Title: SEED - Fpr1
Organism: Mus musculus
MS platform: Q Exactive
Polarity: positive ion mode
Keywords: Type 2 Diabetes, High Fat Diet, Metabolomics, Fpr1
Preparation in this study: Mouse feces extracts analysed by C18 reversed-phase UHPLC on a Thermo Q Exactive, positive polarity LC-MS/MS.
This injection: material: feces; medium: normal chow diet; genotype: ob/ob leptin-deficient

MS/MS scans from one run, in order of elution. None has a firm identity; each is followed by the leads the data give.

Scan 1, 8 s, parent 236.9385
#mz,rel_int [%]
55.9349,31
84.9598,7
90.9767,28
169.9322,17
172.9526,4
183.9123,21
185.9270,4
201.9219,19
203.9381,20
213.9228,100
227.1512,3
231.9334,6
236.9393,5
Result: Likely inorganic or metal-containing ion.

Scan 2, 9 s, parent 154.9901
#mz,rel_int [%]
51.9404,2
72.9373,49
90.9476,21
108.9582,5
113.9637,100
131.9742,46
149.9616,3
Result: Likely inorganic or metal-containing ion.

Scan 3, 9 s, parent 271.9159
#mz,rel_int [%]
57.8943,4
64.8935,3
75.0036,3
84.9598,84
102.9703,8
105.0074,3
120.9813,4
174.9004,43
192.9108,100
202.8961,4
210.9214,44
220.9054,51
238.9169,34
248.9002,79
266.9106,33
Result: Likely inorganic or metal-containing ion.

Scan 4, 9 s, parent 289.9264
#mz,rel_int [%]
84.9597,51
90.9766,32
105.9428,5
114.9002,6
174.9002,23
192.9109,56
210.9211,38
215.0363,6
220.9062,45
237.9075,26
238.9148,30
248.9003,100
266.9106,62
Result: Likely inorganic or metal-containing ion.

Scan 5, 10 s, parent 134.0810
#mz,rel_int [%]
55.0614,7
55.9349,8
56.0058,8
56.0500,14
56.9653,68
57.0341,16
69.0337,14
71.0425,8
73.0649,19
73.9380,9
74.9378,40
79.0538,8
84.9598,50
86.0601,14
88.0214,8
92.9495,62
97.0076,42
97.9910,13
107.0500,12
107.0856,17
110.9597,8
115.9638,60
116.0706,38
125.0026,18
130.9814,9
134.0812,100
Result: Mass differences fit H2O to 116.0706. Low-mass fragments fit 116.0706 C5H10NO2+, 86.0601 C4H8NO+, 73.0649 C4H9O+, 57.0341 C3H5O+, 56.0500 C3H6N+.

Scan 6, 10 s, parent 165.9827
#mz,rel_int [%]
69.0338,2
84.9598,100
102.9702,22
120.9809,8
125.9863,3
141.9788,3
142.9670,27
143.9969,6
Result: Likely inorganic or metal-containing ion.

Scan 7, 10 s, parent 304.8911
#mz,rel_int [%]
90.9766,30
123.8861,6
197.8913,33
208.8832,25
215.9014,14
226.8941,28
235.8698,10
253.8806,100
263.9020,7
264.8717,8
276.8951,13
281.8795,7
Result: Likely inorganic or metal-containing ion.

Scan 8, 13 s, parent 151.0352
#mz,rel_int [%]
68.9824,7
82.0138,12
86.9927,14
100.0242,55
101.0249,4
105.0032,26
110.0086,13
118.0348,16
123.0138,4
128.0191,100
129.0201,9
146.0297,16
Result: Probably not a sample metabolite as such: magnesium adduct ion, MgC5H7N2O2+.

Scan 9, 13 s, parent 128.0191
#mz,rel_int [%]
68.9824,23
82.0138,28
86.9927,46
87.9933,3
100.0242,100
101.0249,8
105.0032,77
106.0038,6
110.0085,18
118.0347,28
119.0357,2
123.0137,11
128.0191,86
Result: Probably not a sample metabolite as such: magnesium adduct ion, MgC3H6NO3+.

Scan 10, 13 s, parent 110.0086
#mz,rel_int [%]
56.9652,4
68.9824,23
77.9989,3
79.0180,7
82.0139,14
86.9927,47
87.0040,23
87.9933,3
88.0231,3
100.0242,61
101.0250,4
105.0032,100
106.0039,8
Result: Probably not a sample metabolite as such: magnesium adduct ion, MgC3H4NO2+.

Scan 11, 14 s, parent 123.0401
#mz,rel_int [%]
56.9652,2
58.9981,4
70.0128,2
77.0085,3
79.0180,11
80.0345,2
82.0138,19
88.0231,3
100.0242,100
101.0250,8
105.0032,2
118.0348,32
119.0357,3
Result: Probably not a sample metabolite as such: magnesium adduct ion, MgC4H7N2O+.

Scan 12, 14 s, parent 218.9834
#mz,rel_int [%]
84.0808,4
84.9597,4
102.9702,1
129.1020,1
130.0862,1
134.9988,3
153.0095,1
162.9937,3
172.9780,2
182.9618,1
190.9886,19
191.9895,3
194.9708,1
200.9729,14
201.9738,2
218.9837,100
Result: Ion formula probably C7H4N2NaO3S+. This spectrum alone may not be enough to confirm it.
Peak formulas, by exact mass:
- 134.9988: C4H4N2NaS+
- 162.9937: C5H4N2NaOS+
- 190.9886: C6H4N2NaO2S+
- 218.9837: C7H4N2NaO3S+ precursor

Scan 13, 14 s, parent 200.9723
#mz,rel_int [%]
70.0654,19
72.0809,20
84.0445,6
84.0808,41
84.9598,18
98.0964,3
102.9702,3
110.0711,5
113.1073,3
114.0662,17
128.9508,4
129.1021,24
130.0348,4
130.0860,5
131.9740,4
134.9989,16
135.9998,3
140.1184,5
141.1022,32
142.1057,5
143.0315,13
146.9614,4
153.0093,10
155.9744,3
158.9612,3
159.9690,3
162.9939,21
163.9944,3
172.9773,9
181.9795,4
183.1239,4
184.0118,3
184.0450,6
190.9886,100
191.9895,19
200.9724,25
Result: Probably not a sample metabolite as such: iron adduct ion, FeC5H7NO4+. This scan alone may not settle the call.

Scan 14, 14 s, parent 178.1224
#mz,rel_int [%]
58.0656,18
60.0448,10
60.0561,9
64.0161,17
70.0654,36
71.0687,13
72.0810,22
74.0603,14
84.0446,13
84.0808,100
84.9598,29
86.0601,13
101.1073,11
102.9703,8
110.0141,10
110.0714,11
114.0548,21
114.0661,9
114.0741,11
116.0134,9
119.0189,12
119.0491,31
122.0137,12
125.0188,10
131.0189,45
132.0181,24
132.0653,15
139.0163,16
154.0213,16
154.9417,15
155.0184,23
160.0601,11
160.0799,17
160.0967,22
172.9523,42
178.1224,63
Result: The ion is C11H16NO+. Some main peaks are unassigned, so the spectrum may be mixed.

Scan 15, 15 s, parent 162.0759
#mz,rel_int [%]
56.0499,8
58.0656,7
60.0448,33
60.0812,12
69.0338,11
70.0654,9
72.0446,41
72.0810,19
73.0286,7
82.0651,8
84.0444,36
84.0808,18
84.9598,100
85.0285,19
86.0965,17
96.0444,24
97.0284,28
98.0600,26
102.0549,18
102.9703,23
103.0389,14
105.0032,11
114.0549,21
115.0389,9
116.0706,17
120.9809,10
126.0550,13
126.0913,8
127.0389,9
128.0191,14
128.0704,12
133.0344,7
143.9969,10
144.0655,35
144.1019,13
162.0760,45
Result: The ion is C6H12NO4+.
Peak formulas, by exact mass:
- 56.0499: C3H6N+
- 58.0656: C3H8N+
- 60.0448: C2H6NO+
- 60.0812: C3H10N+
- 69.0338: C4H5O+
- 70.0654: C4H8N+
- 72.0446: C3H6NO+
- 72.0810: C4H10N+
- 73.0286: C3H5O2+
- 82.0651: C5H8N+
- 84.0444: C4H6NO+
- 84.0808: C5H10N+
- 85.0285: C4H5O2+
- 96.0444: C5H6NO+
- 97.0284: C5H5O2+
- 98.0600: C5H8NO+
- 102.0549: C4H8NO2+
- 103.0389: C4H7O3+
- 114.0549: C5H8NO2+
- 115.0389: C5H7O3+
- 116.0706: C5H10NO2+
- 126.0550: C6H8NO2+
- 127.0389: C6H7O3+
- 144.0655: C6H10NO3+
- 162.0760: C6H12NO4+ precursor

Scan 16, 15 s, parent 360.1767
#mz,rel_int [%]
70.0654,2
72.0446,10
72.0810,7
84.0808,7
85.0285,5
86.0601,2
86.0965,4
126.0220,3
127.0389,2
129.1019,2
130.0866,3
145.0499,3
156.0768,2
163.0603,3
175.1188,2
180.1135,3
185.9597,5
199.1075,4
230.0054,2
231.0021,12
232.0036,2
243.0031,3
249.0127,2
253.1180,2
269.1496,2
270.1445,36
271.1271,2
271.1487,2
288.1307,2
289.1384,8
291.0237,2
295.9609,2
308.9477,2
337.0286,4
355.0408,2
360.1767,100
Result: Ion formula probably C15H26N3O7+. This spectrum alone may not be enough to confirm it.
Peak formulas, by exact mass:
- 70.0654: C4H8N+
- 72.0446: C3H6NO+
- 72.0810: C4H10N+
- 84.0808: C5H10N+
- 85.0285: C4H5O2+
- 86.0601: C4H8NO+
- 86.0965: C5H12N+
- 127.0389: C6H7O3+
- 129.1019: C6H13N2O+
- 130.0866: C6H12NO2+
- 145.0499: C6H9O4+
- 156.0768: C6H10N3O2+
- 163.0603: C6H11O5+
- 180.1135: C9H14N3O+
- 199.1075: C9H15N2O3+
- 253.1180: C12H17N2O4+
- 269.1496: C13H21N2O4+
- 270.1445: C12H20N3O4+
- 289.1384: C12H21N2O6+
- 360.1767: C15H26N3O7+ precursor
